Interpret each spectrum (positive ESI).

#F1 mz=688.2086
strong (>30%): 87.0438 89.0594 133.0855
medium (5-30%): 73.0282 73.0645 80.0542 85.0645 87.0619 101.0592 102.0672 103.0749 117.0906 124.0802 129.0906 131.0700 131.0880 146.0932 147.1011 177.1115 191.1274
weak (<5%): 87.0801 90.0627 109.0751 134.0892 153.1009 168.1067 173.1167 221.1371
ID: Low-mass fragments fit 147.1011 C7H15O3+, 133.0855 C6H13O3+, 131.0700 C6H11O3+, 129.0906 C7H13O2+, 117.0906 C6H13O2+, 103.0749 C5H11O2+, 101.0592 C5H9O2+, 89.0594 C4H9O2+, 87.0438 C4H7O2+, 85.0645 C5H9O+, 73.0645 C4H9O+, 73.0282 C3H5O2+. Possible markers: 133.0855 (polyethylene glycol unit), 89.0594 (polyethylene glycol unit). Observed at 281 s.

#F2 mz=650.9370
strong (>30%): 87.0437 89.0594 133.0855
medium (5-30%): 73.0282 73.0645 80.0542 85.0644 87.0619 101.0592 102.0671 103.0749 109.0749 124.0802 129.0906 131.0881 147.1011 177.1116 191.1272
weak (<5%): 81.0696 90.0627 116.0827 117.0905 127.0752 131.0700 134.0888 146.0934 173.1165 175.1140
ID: Low-mass fragments fit 147.1011 C7H15O3+, 133.0855 C6H13O3+, 129.0906 C7H13O2+, 103.0749 C5H11O2+, 101.0592 C5H9O2+, 89.0594 C4H9O2+, 87.0437 C4H7O2+, 85.0644 C5H9O+, 73.0645 C4H9O+, 73.0282 C3H5O2+. Possible markers: 133.0855 (polyethylene glycol unit), 89.0594 (polyethylene glycol unit). Observed at 275 s.

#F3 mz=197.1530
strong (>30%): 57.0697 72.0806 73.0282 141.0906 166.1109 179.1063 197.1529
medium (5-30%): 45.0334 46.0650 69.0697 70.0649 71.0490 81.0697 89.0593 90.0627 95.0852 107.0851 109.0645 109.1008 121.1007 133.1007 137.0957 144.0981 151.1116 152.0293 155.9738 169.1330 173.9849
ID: Precursor loses CH5N to 166.1109, C2H6O to 151.1116, C4H8 to 141.0906. Low-mass fragments fit 169.1330 C9H17N2O+, 151.1116 C10H15O+, 141.0906 C8H13O2+, 137.0957 C9H13O+, 121.1007 C9H13+, 109.1008 C8H13+, 109.0645 C7H9O+, 107.0851 C8H11+, 95.0852 C7H11+, 89.0593 C4H9O2+, 81.0697 C6H9+, 73.0282 C3H5O2+, 71.0490 C4H7O+, 69.0697 C5H9+, 57.0697 C4H9+, 46.0650 C2H8N+, 45.0334 C2H5O+. Possible markers: 89.0593 (polyethylene glycol unit). Observed at 274 s.

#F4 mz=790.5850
strong (>30%): 87.0437 [C4H7O2+] 89.0594 [C4H9O2+] 117.0906 [C6H13O2+] 133.0856 [C6H13O3+]
medium (5-30%): 83.0488 [C5H7O+] 85.0644 [C5H9O+] 87.0620 95.0488 [C6H7O+] 95.0851 [C7H11+] 99.0798 [C6H11O+] 101.0594 [C5H9O2+] 103.0749 [C5H11O2+] 109.0751 109.1010 [C8H13+] 115.0750 [C6H11O2+] 119.0854 [C9H11+] 125.0959 [C8H13O+] 129.0908 [C7H13O2+] 131.0701 [C6H11O3+] 145.1011 [C11H13+] 147.1011 [C7H15O3+] 175.1326 [C9H19O3+] 177.1119 [C8H17O4+] 234.1259 [C17H16N+] 319.0311 400.2609 [C28H34NO+] 631.7596
weak (<5%): 146.0941
ID: Best ion formula, uncertain: C39H84NO14+. This spectrum alone may not be enough to confirm it. Observed at 280 s.
Chance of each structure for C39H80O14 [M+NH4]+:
- CCCCCCCCCCCCCOCCOCCOCCOCCOCCOCCOCCOCCOCCOCCOCCOCCOCCO 17%
- CC(C)CCCCCCCCCCOCCOCCOCCOCCOCCOCCOCCOCCOCCOCCOCCOCCOCCO 3%
- other 80%

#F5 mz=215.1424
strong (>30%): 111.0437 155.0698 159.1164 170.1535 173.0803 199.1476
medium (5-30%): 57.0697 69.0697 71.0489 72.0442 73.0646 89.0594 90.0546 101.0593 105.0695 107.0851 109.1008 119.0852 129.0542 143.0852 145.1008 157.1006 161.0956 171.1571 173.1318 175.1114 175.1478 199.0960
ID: The ion is C15H19O+. Another ion of the same compound would help confirm this. Much of the strong signal is not assigned to this ion. Observed at 277 s.

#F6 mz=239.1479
strong (>30%): 73.0282 [C3H5O2+] 89.0594 [C4H9O2+] 133.0855 [C6H13O3+] 195.1221 [C8H19O5+]
medium (5-30%): 57.0697 [C4H9+] 59.0490 [C3H7O+] 69.0697 [C5H9+] 71.0489 [C4H7O+] 81.0697 [C6H9+] 83.0853 [C6H11+] 87.0436 [C4H7O2+] 95.0853 [C7H11+] 107.0698 [C4H11O3+] 107.0851 [C8H11+] 109.1009 [C8H13+] 117.9582 119.0852 [C9H11+] 121.1007 [C9H13+] 123.0802 [C8H11O+] 123.1164 [C9H15+] 127.0751 [C7H11O2+] 135.1164 137.0957 [C9H13O+] 151.0961 [C6H15O4+] 179.1063 203.1421 221.1167 221.1529
ID: [M+H]+ of C10H22O6; a weak lead is pentaethylene glycol, OCCOCCOCCOCCOCCO or something close to it. Likely class: Organooxygen compounds. Observed at 278 s.
Chance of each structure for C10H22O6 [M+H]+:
- pentaethylene glycol, OCCOCCOCCOCCOCCO 42%
- other 58%

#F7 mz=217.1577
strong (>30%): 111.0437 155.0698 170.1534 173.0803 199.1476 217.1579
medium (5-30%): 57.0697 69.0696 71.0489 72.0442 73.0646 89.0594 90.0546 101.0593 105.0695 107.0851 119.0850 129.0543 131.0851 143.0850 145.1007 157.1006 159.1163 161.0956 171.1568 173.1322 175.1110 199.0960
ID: Best ion formula, uncertain: C15H21O+. Observed at 275 s.

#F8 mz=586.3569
strong (>30%): 73.0282 [C3H5O2+] 87.0437 [C4H7O2+] 89.0594 [C4H9O2+] 133.0855 [C6H13O3+]
medium (5-30%): 69.0696 [C5H9+] 73.0645 [C4H9O+] 75.0437 [C3H7O2+] 80.0541 81.0696 [C6H9+] 85.0646 [C5H9O+] 87.0619 90.0627 93.0694 [C7H9+] 101.0592 [C5H9O2+] 102.0671 103.0751 [C5H11O2+] 109.0749 117.0908 [C6H13O2+] 124.0803 125.0958 [C8H13O+] 129.0905 [C7H13O2+] 131.0880 147.1012 [C7H15O3+] 153.1012 177.1115 [C8H17O4+] 191.1272 [C9H19O4+]
weak (<5%): 107.0851 [C8H11+] 131.0698 [C6H11O3+]
ID: Best ion formula, uncertain: C30H52NO10+. Observed at 274 s.

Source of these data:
Sample origin: Archangium primigenium
Acquired on: Orbitrap Fusion
Method: Orbitrap Fusion
Project: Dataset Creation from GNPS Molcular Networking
Keywords: Archangium
Repository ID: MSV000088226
